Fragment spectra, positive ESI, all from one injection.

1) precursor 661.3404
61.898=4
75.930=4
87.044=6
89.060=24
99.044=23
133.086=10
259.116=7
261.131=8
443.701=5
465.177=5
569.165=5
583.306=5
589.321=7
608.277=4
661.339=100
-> Fragments with one fitting formula: 133.086 C6H13O3+, 99.044 C5H7O2+, 89.060 C4H9O2+, 87.044 C4H7O2+. Observed at 4.9 min.

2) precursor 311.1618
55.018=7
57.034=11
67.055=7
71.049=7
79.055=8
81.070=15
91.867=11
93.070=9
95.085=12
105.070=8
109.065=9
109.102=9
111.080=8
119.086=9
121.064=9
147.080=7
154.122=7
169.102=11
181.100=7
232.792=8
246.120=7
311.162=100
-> Tentative composition C18H24NaO3+. Confidence 0.66. Observed at 4.9 min.
Peak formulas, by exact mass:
- 311.162: precursor
- 181.100: C14H13+
- 169.102: C13H13+
- 147.080: C10H11O+
- 121.064: C8H9O+
- 119.086: C9H11+
- 111.080: C7H11O+
- 109.102: C8H13+
- 109.065: C7H9O+
- 105.070: C8H9+
- 95.085: C7H11+
- 93.070: C7H9+
- 81.070: C6H9+
- 79.055: C6H7+
- 71.049: C4H7O+
- 67.055: C5H7+
- 57.034: C3H5O+
- 55.018: C3H3O+
Structure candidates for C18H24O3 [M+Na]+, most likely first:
- Estriol, CC12CCC3c4ccc(O)cc4CCC3C1CC(O)C2O 0.26
- none of these 0.74

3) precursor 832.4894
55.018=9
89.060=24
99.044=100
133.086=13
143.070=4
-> C38H74NO18+; most likely C38H70O18 as [M+NH4]+. No structure assigned. Confidence 0.74. Observed at 5.0 min.
Peak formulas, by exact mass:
- 143.070: C7H11O3+
- 133.086: C6H13O3+
- 99.044: C5H7O2+
- 89.060: C4H9O2+
- 55.018: C3H3O+

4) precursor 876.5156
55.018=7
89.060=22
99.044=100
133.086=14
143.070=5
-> Tentative composition C40H78NO19+. Confidence 0.66. Observed at 5.0 min.
Peak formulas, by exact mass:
- 143.070: C7H11O3+
- 133.086: C6H13O3+
- 99.044: C5H7O2+
- 89.060: C4H9O2+
- 55.018: C3H3O+

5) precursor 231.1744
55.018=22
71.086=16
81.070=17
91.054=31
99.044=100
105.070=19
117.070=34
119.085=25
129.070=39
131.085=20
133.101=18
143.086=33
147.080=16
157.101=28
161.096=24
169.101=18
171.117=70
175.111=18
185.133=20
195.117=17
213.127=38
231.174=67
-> Composition C16H23O+; not identified further. Confidence 0.99. Observed at 5.1 min.
Peak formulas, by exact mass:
- 231.174: precursor
- 185.133: C14H17+ loss of C2H6O
- 175.111: C12H15O+ loss of C4H8
- 171.117: C13H15+ loss of C3H8O
- 169.101: C13H13+ loss of C3H10O
- 161.096: C11H13O+ loss of C5H10
- 157.101: C12H13+ loss of C4H10O
- 147.080: C10H11O+ loss of C6H12
- 143.086: C11H11+ loss of C5H12O
- 133.101: C10H13+ loss of C6H10O
- 131.085: C10H11+
- 129.070: C10H9+
- 119.085: C9H11+
- 117.070: C9H9+
- 105.070: C8H9+
- 91.054: C7H7+
- 81.070: C6H9+
- 71.086: C5H11+
- 55.018: C3H3O+

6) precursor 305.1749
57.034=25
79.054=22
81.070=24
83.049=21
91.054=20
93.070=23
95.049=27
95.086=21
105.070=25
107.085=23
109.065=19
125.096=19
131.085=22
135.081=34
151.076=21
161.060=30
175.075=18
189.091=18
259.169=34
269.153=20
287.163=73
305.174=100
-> Composition C18H25O4+; not identified further. Confidence 0.94. Observed at 5.1 min.
Peak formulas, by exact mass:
- 305.174: precursor
- 269.153: C18H21O2+ loss of 2 H2O
- 259.169: C17H23O2+ loss of CH2O2
- 189.091: C12H13O2+
- 175.075: C11H11O2+
- 161.060: C10H9O2+
- 151.076: C9H11O2+
- 135.081: C9H11O+
- 131.085: C10H11+
- 125.096: C8H13O+
- 109.065: C7H9O+
- 107.085: C8H11+
- 105.070: C8H9+
- 95.086: C7H11+
- 95.049: C6H7O+
- 93.070: C7H9+
- 91.054: C7H7+
- 83.049: C5H7O+
- 81.070: C6H9+
- 79.054: C6H7+
- 57.034: C3H5O+

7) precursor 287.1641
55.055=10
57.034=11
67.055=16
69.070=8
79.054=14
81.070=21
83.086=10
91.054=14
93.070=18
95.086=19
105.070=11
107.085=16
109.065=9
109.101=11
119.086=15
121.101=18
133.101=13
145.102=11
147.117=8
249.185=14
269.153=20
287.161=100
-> Mass differences fit H2O to 269.153. Fragments with one fitting formula: 147.117 C11H15+, 145.102 C11H13+, 133.101 C10H13+, 121.101 C9H13+, 119.086 C9H11+, 109.101 C8H13+, 109.065 C7H9O+, 107.085 C8H11+, 105.070 C8H9+, 95.086 C7H11+, 93.070 C7H9+, 91.054 C7H7+, 83.086 C6H11+, 81.070 C6H9+, 79.054 C6H7+, 69.070 C5H9+, 67.055 C5H7+. Observed at 5.2 min.

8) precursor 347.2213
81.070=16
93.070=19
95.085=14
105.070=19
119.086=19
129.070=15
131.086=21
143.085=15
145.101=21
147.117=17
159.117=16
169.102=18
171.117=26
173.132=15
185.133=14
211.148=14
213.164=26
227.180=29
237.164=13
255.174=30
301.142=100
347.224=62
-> Composition C21H31O4+; not identified further. Confidence 1.00. Observed at 5.2 min.
Peak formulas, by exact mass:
- 347.224: precursor
- 255.174: C18H23O+ loss of C3H8O3
- 237.164: C18H21+
- 227.180: C17H23+
- 213.164: C16H21+
- 211.148: C16H19+
- 185.133: C14H17+
- 173.132: C13H17+
- 171.117: C13H15+
- 169.102: C13H13+
- 159.117: C12H15+
- 147.117: C11H15+
- 145.101: C11H13+
- 143.085: C11H11+
- 131.086: C10H11+
- 129.070: C10H9+
- 119.086: C9H11+
- 105.070: C8H9+
- 95.085: C7H11+
- 93.070: C7H9+
- 81.070: C6H9+

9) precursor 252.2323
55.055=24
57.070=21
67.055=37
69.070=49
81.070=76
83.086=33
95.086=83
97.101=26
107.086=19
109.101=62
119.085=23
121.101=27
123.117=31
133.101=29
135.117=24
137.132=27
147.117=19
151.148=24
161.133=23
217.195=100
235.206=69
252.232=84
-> A weak lead: FA 16:2 amide, C16H29NO, [M+H]+. Confidence 0.55. Observed at 5.2 min.
Peak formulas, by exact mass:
- 252.232: precursor
- 235.206: C16H27O+ loss of NH3
- 217.195: C16H25+ loss of H2O + NH3
- 151.148: C11H19+
- 137.132: C10H17+
- 135.117: C10H15+
- 133.101: C10H13+
- 123.117: C9H15+
- 121.101: C9H13+
- 119.085: C9H11+
- 109.101: C8H13+
- 107.086: C8H11+
- 97.101: C7H13+
- 95.086: C7H11+
- 83.086: C6H11+
- 81.070: C6H9+
- 69.070: C5H9+
- 67.055: C5H7+
- 57.070: C4H9+
- 55.055: C4H7+

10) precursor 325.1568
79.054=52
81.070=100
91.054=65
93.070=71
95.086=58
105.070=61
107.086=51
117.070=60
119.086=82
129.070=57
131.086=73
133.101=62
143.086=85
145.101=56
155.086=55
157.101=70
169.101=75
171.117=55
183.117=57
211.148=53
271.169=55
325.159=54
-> Fragments with one fitting formula: 171.117 C13H15+, 169.101 C13H13+, 157.101 C12H13+, 155.086 C12H11+, 145.101 C11H13+, 143.086 C11H11+, 133.101 C10H13+, 131.086 C10H11+, 129.070 C10H9+, 119.086 C9H11+, 117.070 C9H9+, 107.086 C8H11+, 105.070 C8H9+, 95.086 C7H11+, 93.070 C7H9+, 91.054 C7H7+, 81.070 C6H9+, 79.054 C6H7+. Tentative formulas, best first: C17H26O4P+ 0.21. Observed at 5.3 min.

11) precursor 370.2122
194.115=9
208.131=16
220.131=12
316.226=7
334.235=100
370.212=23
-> Tentative composition C18H34ClNNaO3+. Confidence 0.57. Observed at 5.4 min.
Peak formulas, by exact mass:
- 370.212: precursor
- 334.235: C18H33NNaO3+ loss of HCl
- 220.131: C11H19NNaO2+
- 208.131: C10H19NNaO2+
- 194.115: C9H17NNaO2+

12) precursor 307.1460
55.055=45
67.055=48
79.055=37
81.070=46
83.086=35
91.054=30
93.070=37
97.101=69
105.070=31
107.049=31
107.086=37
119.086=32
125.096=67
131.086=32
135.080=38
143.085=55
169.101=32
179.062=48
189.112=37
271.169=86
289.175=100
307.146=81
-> Mass differences fit HCl to 271.169. Fragments with one fitting formula: 169.101 C13H13+, 143.085 C11H11+, 135.080 C9H11O+, 131.086 C10H11+, 125.096 C8H13O+, 119.086 C9H11+, 107.086 C8H11+, 107.049 C7H7O+, 105.070 C8H9+, 97.101 C7H13+, 93.070 C7H9+, 91.054 C7H7+, 83.086 C6H11+, 81.070 C6H9+, 79.055 C6H7+, 67.055 C5H7+, 55.055 C4H7+. Observed at 5.4 min.

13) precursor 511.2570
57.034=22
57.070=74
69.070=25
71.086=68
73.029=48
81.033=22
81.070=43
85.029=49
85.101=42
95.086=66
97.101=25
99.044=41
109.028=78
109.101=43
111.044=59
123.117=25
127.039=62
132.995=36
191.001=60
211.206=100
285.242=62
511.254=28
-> A weak lead: SQMG 14:0, C23H44O11S, [M+H-H2O]+. Confidence 0.50. Observed at 5.6 min.
Peak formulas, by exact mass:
- 511.254: precursor
- 285.242: C17H33O3+
- 211.206: C14H27O+
- 191.001: C6H7O5S+
- 132.995: C4H5O3S+
- 127.039: C6H7O3+
- 123.117: C9H15+
- 111.044: C6H7O2+
- 109.101: C8H13+
- 109.028: C6H5O2+
- 99.044: C5H7O2+
- 97.101: C7H13+
- 95.086: C7H11+
- 85.101: C6H13+
- 85.029: C4H5O2+
- 81.070: C6H9+
- 81.033: C5H5O+
- 73.029: C3H5O2+
- 71.086: C5H11+
- 69.070: C5H9+
- 57.070: C4H9+
- 57.034: C3H5O+

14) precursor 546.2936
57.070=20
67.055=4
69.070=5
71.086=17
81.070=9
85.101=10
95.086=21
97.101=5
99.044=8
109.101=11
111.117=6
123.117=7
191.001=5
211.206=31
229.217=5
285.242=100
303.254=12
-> A weak lead: SQMG 14:0, C23H44O11S, [M+NH4]+. Confidence 0.65. Observed at 5.6 min.
Peak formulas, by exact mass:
- 303.254: C17H35O4+
- 285.242: C17H33O3+
- 229.217: C14H29O2+
- 211.206: C14H27O+
- 191.001: C6H7O5S+
- 123.117: C9H15+
- 111.117: C8H15+
- 109.101: C8H13+
- 99.044: C5H7O2+
- 97.101: C7H13+
- 95.086: C7H11+
- 85.101: C6H13+
- 81.070: C6H9+
- 71.086: C5H11+
- 69.070: C5H9+
- 67.055: C5H7+
- 57.070: C4H9+

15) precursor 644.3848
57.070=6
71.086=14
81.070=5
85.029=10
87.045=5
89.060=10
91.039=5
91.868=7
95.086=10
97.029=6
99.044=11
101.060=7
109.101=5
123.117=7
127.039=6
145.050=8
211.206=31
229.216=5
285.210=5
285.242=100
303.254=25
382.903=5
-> Tentative composition C29H58NO14+. Observed at 5.6 min.
Peak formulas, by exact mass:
- 303.254: C17H35O4+
- 285.242: C17H33O3+
- 229.216: C14H29O2+
- 211.206: C14H27O+
- 145.050: C6H9O4+
- 127.039: C6H7O3+
- 123.117: C9H15+
- 109.101: C8H13+
- 101.060: C5H9O2+
- 99.044: C5H7O2+
- 97.029: C5H5O2+
- 95.086: C7H11+
- 91.039: C3H7O3+
- 89.060: C4H9O2+
- 87.045: C4H7O2+
- 85.029: C4H5O2+
- 81.070: C6H9+
- 71.086: C5H11+
- 57.070: C4H9+

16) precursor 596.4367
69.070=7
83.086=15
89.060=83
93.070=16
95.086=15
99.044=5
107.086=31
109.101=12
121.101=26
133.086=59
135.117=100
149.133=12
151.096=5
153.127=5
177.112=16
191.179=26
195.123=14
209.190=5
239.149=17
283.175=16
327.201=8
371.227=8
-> Tentative composition C30H62NO10+. Confidence 0.52. Observed at 5.7 min.
Peak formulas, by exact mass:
- 371.227: C16H35O9+
- 327.201: C14H31O8+
- 283.175: C12H27O7+
- 239.149: C10H23O6+
- 209.190: C14H25O+
- 195.123: C8H19O5+
- 191.179: C14H23+
- 177.112: C8H17O4+
- 153.127: C10H17O+
- 151.096: C6H15O4+
- 149.133: C11H17+
- 135.117: C10H15+
- 133.086: C6H13O3+
- 121.101: C9H13+
- 109.101: C8H13+
- 107.086: C8H11+
- 99.044: C5H7O2+
- 95.086: C7H11+
- 93.070: C7H9+
- 89.060: C4H9O2+
- 83.086: C6H11+
- 69.070: C5H9+

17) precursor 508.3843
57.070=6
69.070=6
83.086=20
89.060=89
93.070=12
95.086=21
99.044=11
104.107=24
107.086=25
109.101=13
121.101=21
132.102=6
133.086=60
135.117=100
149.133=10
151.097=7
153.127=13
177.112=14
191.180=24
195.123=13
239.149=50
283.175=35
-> Tentative composition C26H54NO8+. Confidence 0.78. Observed at 5.7 min.
Peak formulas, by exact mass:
- 283.175: C12H27O7+
- 239.149: C10H23O6+
- 195.123: C8H19O5+
- 191.180: C14H23+
- 177.112: C8H17O4+
- 153.127: C10H17O+
- 151.097: C6H15O4+
- 149.133: C11H17+
- 135.117: C10H15+
- 133.086: C6H13O3+
- 121.101: C9H13+
- 109.101: C8H13+
- 107.086: C8H11+
- 99.044: C5H7O2+
- 95.086: C7H11+
- 93.070: C7H9+
- 89.060: C4H9O2+
- 83.086: C6H11+
- 69.070: C5H9+
- 57.070: C4H9+

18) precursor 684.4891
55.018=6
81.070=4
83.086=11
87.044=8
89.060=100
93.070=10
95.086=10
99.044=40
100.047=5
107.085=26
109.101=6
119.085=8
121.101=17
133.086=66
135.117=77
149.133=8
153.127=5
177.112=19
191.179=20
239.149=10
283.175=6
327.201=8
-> Tentative composition C34H70NO12+. Confidence 0.70. Observed at 5.7 min.
Peak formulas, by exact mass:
- 327.201: C14H31O8+
- 283.175: C12H27O7+
- 239.149: C10H23O6+
- 191.179: C14H23+
- 177.112: C8H17O4+
- 153.127: C10H17O+
- 149.133: C11H17+
- 135.117: C10H15+
- 133.086: C6H13O3+
- 121.101: C9H13+
- 119.085: C9H11+
- 109.101: C8H13+
- 107.085: C8H11+
- 99.044: C5H7O2+
- 95.086: C7H11+
- 93.070: C7H9+
- 89.060: C4H9O2+
- 87.044: C4H7O2+
- 83.086: C6H11+
- 81.070: C6H9+
- 55.018: C3H3O+
Structure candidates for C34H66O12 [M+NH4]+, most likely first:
- CC(C)CC(C)(C#CC(C)(CC(C)C)OCCOCCOCCOCCOCCO)OCCOCCOCCOCCOCCO 0.38
- none of these 0.62

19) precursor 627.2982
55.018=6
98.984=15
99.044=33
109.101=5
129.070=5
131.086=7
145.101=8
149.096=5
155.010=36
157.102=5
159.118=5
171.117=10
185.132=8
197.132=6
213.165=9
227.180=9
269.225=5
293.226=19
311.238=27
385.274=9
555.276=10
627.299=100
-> Tentative composition C29H48NaO13+. Another ion of the same compound would help confirm this. Confidence 0.63. Observed at 5.8 min.
Peak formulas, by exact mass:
- 627.299: precursor
- 555.276: C26H44NaO11+ loss of C3H4O2
- 385.274: C25H37O3+
- 311.238: C22H31O+
- 293.226: C22H29+
- 227.180: C17H23+
- 197.132: C15H17+
- 185.132: C14H17+
- 171.117: C13H15+
- 159.118: C12H15+
- 157.102: C12H13+
- 149.096: C10H13O+
- 145.101: C11H13+
- 131.086: C10H11+
- 129.070: C10H9+
- 109.101: C8H13+
- 99.044: C5H7O2+
- 55.018: C3H3O+

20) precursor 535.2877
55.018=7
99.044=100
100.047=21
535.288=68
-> C27H44NaO9+; most likely C27H44O9 as [M+Na]+. No structure assigned. Another ion of the same compound would help confirm this. Confidence 0.85. Observed at 5.8 min.
Peak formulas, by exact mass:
- 535.288: precursor
- 99.044: C5H7O2+
- 55.018: C3H3O+

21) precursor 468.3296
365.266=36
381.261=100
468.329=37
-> Tentative composition C24H47NNaO6+. This scan alone may not settle the call. Confidence 0.81. Observed at 6.1 min.
Peak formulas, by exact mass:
- 468.329: precursor
- 381.261: C20H38NaO5+ loss of C4H9NO
- 365.266: C20H38NaO4+

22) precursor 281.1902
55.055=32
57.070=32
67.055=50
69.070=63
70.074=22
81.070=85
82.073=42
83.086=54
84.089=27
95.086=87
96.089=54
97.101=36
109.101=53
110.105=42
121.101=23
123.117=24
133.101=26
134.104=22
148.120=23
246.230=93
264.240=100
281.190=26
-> Composition C20H25O+; not identified further. This scan alone may not settle the call. Confidence 0.98. Observed at 6.1 min.
Peak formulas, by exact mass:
- 281.190: precursor
- 133.101: C10H13+
- 123.117: C9H15+
- 121.101: C9H13+
- 109.101: C8H13+
- 97.101: C7H13+
- 95.086: C7H11+
- 83.086: C6H11+
- 81.070: C6H9+
- 69.070: C5H9+
- 67.055: C5H7+
- 57.070: C4H9+
- 55.055: C4H7+
Structure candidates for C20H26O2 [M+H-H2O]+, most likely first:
- CC(C=CC1=CCC2CC1C2(C)C)=CC=CC(C)=CC(=O)O 0.17
- CC(C#CC1=C(C)CCCC1(C)C)=CC=CC(C)=CC(=O)O 0.08
- C=Cc1c(C)ccc2c1C(O)CC1C(C)(C)C(=O)CCC21C 0.08
- CC(C#CC1=C(C)CC(O)CC1(C)C)=CC=CC(C)=CC=O (in silico) 0.06
- 4-oxoretinal, CC(C=CC=C(C)C=CC1=C(C)C(=O)CCC1(C)C)=CC=O 0.05
- none of these 0.56

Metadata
Source given for the study: environmental samples
MS platform: Q Exactive
Study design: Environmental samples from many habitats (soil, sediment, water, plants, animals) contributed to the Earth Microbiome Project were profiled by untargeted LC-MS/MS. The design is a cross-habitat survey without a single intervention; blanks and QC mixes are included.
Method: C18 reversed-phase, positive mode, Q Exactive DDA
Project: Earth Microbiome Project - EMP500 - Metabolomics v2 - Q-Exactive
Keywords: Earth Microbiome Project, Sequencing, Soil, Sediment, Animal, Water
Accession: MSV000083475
